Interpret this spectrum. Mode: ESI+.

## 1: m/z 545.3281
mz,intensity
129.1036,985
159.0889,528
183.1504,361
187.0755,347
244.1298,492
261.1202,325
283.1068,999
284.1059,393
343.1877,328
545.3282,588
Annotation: Ion formula probably C24H45N6O8+. This ion alone may not settle the call. Elutes at 121 s.
Peak assignments: 129.1036 = C6H13N2O+; 159.0889 = C5H11N4O2+; 183.1504 = C10H19N2O+; 187.0755 = C12H11O2+; 244.1298 = C10H18N3O4+; 261.1202 = C9H17N4O5+; 545.3282 = C24H45N6O8+ (precursor)

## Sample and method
Source given for the study: environmental samples
Acquired on: maXis
Preparation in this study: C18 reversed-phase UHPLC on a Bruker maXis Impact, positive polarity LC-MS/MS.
Run details: material: bacterial isolate; setting: cave
Data set: Cave Bacteria Metabolic Profiling
